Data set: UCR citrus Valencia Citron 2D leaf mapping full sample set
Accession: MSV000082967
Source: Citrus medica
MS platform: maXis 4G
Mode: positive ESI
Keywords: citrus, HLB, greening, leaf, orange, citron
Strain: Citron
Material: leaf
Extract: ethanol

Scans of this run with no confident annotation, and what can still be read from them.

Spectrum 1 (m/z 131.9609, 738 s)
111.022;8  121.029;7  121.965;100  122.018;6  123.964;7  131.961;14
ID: Reads as inorganic or metal-containing ion. This scan alone may not settle the call. (p = 0.77)

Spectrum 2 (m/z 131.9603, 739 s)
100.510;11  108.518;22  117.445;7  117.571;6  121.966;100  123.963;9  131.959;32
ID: Reads as inorganic or metal-containing ion. This scan alone may not settle the call. (p = 0.52)

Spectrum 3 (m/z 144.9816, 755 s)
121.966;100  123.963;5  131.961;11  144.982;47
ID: Reads as inorganic or metal-containing ion. (p = 0.80)

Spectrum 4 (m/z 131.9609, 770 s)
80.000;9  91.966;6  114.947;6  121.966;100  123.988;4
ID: Reads as inorganic or metal-containing ion. This scan alone may not settle the call. (p = 0.66)

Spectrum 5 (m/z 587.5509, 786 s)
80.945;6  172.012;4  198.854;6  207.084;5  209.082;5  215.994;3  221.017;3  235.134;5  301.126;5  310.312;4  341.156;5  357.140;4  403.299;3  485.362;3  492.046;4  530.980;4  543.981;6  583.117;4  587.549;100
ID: Composition C36H72N2NaO2+; not identified further. This ion alone may not settle the call.

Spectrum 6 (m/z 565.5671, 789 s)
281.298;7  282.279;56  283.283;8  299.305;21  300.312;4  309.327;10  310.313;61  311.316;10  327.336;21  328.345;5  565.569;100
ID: Composition C36H73N2O2+; not identified further. (p = 1.00).
Annotated peaks: m/z 565.569 C36H73N2O2+ precursor; m/z 327.336 C20H43N2O+; m/z 309.327 C20H41N2+; m/z 299.305 C18H39N2O+; m/z 282.279 C18H36NO+

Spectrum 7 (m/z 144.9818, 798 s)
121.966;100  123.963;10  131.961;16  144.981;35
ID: Reads as inorganic or metal-containing ion. (p = 0.80)

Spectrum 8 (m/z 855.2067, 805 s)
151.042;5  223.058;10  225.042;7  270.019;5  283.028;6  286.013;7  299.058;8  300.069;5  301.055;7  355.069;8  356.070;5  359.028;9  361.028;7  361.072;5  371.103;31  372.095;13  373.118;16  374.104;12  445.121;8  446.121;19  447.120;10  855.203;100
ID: Best ion formula, uncertain: C42H40NaO18+. This scan alone may not settle the call. (p = 0.76).
Annotated peaks: m/z 855.203 C42H40NaO18+ precursor; m/z 373.118 C25H18NaO2+; m/z 301.055 C12H13O9+

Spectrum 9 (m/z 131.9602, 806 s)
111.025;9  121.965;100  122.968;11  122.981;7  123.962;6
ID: Reads as inorganic or metal-containing ion. This scan alone may not settle the call. (p = 0.75)

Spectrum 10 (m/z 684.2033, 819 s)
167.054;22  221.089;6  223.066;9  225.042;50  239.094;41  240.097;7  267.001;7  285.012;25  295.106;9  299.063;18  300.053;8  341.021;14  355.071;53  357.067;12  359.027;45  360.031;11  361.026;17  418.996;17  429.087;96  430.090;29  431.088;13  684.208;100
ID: Reads as siloxane background ion. This scan alone may not settle the call. (p = 0.93)

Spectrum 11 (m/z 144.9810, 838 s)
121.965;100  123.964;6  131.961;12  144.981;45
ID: Reads as inorganic or metal-containing ion. (p = 0.80)

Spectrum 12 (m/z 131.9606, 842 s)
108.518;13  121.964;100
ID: Reads as inorganic or metal-containing ion. This scan alone may not settle the call. (p = 0.71)

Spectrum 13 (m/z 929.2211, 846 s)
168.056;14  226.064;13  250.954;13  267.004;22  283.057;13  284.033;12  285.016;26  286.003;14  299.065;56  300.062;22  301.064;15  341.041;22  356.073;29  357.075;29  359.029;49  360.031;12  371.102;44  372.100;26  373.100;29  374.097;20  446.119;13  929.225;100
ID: Reads as siloxane background ion. This scan alone may not settle the call. (p = 0.93)

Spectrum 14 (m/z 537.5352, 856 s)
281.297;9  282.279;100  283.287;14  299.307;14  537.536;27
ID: [M+H]+ of C34H68N2O2; a weak lead is N-[2-(hexadecanoylamino)ethyl]hexadecanamide, CCCCCCCCCCCCCCCC(=O)NCCNC(=O)CCCCCCCCCCCCCCC or something close to it. Likely class: Fatty Acyls. (p = 0.68).
Annotated peaks: m/z 537.536 C34H69N2O2+ precursor; m/z 299.307 C18H39N2O+; m/z 282.279 C18H36NO+
Chance of each structure for C34H68N2O2 [M+H]+: N-[2-(hexadecanoylamino)ethyl]hexadecanamide, CCCCCCCCCCCCCCCC(=O)NCCNC(=O)CCCCCCCCCCCCCCC, p=0.68; something else, p=0.32

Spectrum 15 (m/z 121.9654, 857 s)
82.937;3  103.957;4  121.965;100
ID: Reads as inorganic or metal-containing ion. This scan alone may not settle the call. (p = 0.75)
